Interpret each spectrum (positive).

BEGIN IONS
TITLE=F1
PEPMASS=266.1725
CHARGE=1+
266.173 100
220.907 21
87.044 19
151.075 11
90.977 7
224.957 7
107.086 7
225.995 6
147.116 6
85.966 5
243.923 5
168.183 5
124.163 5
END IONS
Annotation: Ion formula C13H25NNaO3+; adduct and structure open. Another ion of the same compound would help confirm this. Observed at 8.4 min.

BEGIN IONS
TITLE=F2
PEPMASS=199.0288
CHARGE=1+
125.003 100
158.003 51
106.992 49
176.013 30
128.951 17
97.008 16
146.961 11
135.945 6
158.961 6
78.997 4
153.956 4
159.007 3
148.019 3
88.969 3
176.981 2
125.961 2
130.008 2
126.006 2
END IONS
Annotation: Reads as inorganic or metal-containing ion. A better scan would help confirm this. (p = 0.73). Observed at 8.5 min.

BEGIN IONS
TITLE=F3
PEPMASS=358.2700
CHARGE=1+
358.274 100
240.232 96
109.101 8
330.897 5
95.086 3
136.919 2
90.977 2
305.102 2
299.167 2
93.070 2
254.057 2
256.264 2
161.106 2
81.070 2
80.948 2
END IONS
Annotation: Formula candidates: C18H36N3O4+ (65% of fragment height). If right, neutral C18H35N3O4, [M+H]+. If C18H36N3O4+: fragments: 240.232 C15H30NO+, 109.101 C8H13+. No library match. Observed at 8.2 min.

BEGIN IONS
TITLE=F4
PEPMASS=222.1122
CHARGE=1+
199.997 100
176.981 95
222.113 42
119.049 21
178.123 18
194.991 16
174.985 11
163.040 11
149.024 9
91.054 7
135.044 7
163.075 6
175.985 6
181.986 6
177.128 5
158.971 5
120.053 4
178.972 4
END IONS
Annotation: Best ion formula, uncertain: C12H16NO3+. A better scan would help confirm this. Some main peaks are unassigned, so the spectrum may be mixed. Observed at 8.1 min.

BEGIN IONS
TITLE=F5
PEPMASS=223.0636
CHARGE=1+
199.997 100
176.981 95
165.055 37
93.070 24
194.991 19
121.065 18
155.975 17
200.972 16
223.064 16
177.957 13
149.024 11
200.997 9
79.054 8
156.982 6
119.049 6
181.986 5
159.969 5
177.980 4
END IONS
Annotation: By mass alone: 93.070 C7H9+, 79.054 C6H7+. Formula: undetermined. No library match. Observed at 8.1 min.

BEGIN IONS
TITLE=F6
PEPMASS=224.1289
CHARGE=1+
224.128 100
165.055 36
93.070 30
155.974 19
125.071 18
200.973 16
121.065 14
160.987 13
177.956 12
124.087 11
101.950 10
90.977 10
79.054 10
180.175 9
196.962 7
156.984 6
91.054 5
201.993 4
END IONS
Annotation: Ion formula C12H18NO3+; adduct and structure open. Observed at 8.3 min.

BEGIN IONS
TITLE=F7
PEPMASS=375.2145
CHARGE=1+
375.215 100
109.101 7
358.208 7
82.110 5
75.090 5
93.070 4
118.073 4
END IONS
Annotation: [M+Na]+ of C20H32O5; best candidate, uncertain: 15-keto Prostaglandin E1, CCCCCC(=O)C=CC1C(O)CC(=O)C1CCCCCCC(=O)O. Observed at 8.1 min.

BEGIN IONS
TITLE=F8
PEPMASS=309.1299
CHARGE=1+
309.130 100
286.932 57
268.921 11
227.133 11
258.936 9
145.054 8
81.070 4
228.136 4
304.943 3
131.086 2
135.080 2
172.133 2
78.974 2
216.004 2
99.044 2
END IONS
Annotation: Best ion formula, uncertain: C14H22NaO6+. A better scan would help confirm this. Observed at 8.5 min.

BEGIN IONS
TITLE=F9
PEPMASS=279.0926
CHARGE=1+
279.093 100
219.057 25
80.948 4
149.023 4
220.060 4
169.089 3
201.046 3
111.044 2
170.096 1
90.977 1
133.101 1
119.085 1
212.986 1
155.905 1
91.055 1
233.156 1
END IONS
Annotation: Best ion formula, uncertain: C18H16OP+. Observed at 8.5 min.

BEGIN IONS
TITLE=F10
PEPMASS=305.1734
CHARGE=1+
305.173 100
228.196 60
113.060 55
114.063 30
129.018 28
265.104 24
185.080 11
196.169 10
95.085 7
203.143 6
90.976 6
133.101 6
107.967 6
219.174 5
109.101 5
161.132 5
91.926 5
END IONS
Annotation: Ion formula C18H25O4+; adduct and structure open. A better scan would help confirm this. Observed at 8.5 min.

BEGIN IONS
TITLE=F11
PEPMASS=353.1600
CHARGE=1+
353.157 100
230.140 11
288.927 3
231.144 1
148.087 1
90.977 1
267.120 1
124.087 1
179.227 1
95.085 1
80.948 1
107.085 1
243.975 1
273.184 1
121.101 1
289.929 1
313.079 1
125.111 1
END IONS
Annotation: By mass alone: 121.101 C9H13+, 107.085 C8H11+, 95.085 C7H11+. Formula: undetermined. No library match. Observed at 8.6 min.

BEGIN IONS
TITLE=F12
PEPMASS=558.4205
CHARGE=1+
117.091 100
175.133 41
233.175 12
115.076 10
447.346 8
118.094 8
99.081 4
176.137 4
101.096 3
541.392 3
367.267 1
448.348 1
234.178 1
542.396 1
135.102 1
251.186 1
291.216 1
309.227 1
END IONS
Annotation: [M+NH4]+ of C27H56O10; best candidate, uncertain: PPG (9), CC(O)COC(C)COC(C)COC(C)COC(C)COC(C)COC(C)COC(C)COC(C)CO. Likely class: Organooxygen compounds. (p = 0.67). Observed at 8.3 min.
Ranked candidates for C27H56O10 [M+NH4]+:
- PPG (9), CC(O)COC(C)COC(C)COC(C)COC(C)COC(C)COC(C)COC(C)COC(C)CO: 0.67
- other: 0.33
Peak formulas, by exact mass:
- 115.076 C6H11O2+
- 117.091 C6H13O2+
- 175.133 C9H19O3+
- 233.175 C12H25O4+

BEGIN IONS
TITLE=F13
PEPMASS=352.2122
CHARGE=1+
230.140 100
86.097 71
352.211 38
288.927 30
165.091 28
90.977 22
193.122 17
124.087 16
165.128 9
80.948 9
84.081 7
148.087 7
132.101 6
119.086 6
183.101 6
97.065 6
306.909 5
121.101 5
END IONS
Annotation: Ion formula C19H30NO5+; adduct and structure open. A better scan would help confirm this. (p = 0.91). Observed at 8.7 min.
Peak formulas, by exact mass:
- 97.065 C6H9O+
- 119.086 C9H11+
- 121.101 C9H13+
- 165.091 C10H13O2+ (loss of C9H17NO3)
- 165.128 C11H17O+ (loss of C8H13NO4)
- 183.101 C10H15O3+ (loss of C9H15NO2)
- 193.122 C12H17O2+ (loss of C7H13NO3)
- 230.140 C11H20NO4+ (loss of C8H10O)
- 352.211 C19H30NO5+ precursor

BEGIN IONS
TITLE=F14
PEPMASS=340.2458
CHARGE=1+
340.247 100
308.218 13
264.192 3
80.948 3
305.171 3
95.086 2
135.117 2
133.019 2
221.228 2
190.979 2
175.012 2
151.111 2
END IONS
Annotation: By mass alone: 135.117 C10H15+, 95.086 C7H11+. Formula: undetermined. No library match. Observed at 8.2 min.

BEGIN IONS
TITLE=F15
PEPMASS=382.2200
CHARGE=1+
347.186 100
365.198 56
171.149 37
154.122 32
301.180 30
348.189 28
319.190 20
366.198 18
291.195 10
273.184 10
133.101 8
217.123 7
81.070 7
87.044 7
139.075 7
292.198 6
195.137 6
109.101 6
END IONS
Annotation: By mass alone: 133.101 C10H13+, 109.101 C8H13+, 87.044 C4H7O2+, 81.070 C6H9+. Formula: undetermined. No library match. Observed at 8.1 min.

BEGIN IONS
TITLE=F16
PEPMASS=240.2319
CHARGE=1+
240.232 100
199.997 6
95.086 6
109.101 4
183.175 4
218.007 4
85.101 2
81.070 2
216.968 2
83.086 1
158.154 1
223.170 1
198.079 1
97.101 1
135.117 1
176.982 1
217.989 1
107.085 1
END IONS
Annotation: Ion C15H30NO+, likely [M+H]+ of C15H29NO; structure open. (p = 0.72). Observed at 8.5 min.
Ranked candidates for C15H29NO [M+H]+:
- N-cyclopropyldodecanamide, CCCCCCCCCCCC(=O)NC1CC1: 0.08
- N-prop-1-enyldodecanamide, CC=CNC(=O)CCCCCCCCCCC: 0.03
- other: 0.89
Peak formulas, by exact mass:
- 81.070 C6H9+ (loss of C9H21NO)
- 83.086 C6H11+ (loss of C9H19NO)
- 85.101 C6H13+ (loss of C9H17NO)
- 95.086 C7H11+ (loss of C8H19NO)
- 97.101 C7H13+ (loss of C8H17NO)
- 107.085 C8H11+ (loss of C7H19NO)
- 109.101 C8H13+ (loss of C7H17NO)
- 158.154 C9H20NO+ (loss of C6H10)
- 183.175 C12H23O+ (loss of C3H7N)
- 240.232 C15H30NO+ precursor

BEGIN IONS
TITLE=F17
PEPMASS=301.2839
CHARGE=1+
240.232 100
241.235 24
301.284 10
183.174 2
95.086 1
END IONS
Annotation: [M+H]+ of C17H36N2O2; probably lauramidopropyl dimethylamine oxide, CCCCCCCCCCCC(=O)NCCC[N+](C)(C)[O-] or a near isomer. Likely class: Fatty Acyls. (p = 0.76). Observed at 8.6 min.
Ranked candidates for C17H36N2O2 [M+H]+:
- lauramidopropyl dimethylamine oxide, CCCCCCCCCCCC(=O)NCCC[N+](C)(C)[O-]: 0.76
- other: 0.24
Peak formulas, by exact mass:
- 240.232 C15H30NO+ (loss of C2H7NO)
- 301.284 C17H37N2O2+ precursor

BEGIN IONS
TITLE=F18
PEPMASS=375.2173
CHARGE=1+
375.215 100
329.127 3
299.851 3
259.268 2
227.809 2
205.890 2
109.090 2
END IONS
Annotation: Best ion formula, uncertain: C22H31O5+. A better scan would help confirm this. Observed at 8.4 min.

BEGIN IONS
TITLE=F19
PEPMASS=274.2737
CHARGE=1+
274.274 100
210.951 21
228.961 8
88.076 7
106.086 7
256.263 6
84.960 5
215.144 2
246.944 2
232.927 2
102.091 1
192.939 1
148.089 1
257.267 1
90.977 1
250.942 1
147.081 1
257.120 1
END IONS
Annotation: Ion formula C16H36NO2+; adduct and structure open. Observed at 8.4 min.

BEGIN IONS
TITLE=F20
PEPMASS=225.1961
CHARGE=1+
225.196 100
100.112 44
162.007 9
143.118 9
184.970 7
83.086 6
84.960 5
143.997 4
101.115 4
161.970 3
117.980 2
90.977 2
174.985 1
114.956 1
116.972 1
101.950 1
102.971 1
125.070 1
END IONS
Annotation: [M+H]+ of C13H24N2O, probably Dicyclohexylurea, O=C(NC1CCCCC1)NC1CCCCC1. Likely class: Organic carbonic acids and derivatives. (p = 0.88). Observed at 8.4 min.
Ranked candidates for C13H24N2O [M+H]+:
- Dicyclohexylurea, O=C(NC1CCCCC1)NC1CCCCC1: 0.88
- other: 0.12
Peak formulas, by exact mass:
- 83.086 C6H11+ (loss of C7H14N2O)
- 100.112 C6H14N+ (loss of C7H11NO)
- 143.118 C7H15N2O+ (loss of C6H10)
- 225.196 C13H25N2O+ precursor

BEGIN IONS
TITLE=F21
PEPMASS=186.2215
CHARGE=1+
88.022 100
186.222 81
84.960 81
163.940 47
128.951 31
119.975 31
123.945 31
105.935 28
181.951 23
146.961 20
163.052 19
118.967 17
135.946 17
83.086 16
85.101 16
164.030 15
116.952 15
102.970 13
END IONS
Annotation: Ion formula C12H28N+; adduct and structure open. A better scan would help confirm this. Some main peaks are unassigned, so the spectrum may be mixed. Observed at 8.7 min.

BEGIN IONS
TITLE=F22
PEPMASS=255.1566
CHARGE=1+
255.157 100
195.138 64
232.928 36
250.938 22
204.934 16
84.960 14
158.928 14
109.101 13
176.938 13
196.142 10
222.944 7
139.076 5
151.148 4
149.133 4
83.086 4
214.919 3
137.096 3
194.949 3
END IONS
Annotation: By mass alone: 83.086 C6H11+. Formula: undetermined. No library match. Observed at 8.5 min.

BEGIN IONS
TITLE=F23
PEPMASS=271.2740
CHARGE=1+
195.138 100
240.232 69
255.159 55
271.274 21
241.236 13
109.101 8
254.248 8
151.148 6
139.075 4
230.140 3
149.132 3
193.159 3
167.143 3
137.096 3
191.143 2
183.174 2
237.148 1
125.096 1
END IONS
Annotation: Ion formula C16H35N2O+; adduct and structure open. Some main peaks are unassigned, so the spectrum may be mixed. Observed at 8.5 min.

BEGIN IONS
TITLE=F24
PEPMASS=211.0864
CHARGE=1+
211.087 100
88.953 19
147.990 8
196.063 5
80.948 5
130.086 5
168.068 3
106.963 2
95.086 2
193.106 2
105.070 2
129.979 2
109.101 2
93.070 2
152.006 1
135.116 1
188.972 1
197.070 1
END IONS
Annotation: Best ion formula, uncertain: C13H11N2O+. The call may need more than this one scan. Observed at 8.2 min.

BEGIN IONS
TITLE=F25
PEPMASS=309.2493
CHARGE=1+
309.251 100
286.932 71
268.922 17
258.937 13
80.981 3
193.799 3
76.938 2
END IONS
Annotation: Best ion formula, uncertain: C16H34N2NaO2+. Another ion of the same compound would help confirm this. Observed at 8.2 min.

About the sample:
Source given for the study: environmental samples
Mass spectrometer: Q Exactive
Study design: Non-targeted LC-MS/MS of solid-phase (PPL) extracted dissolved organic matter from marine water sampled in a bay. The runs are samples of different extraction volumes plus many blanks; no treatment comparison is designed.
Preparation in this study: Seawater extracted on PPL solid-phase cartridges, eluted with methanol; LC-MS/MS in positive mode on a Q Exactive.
Extract: PPL solid-phase extraction
Material: seawater dissolved organic matter
Method: positive mode
Study: Marine DOM Hawaii K-Bay Survey
Keywords: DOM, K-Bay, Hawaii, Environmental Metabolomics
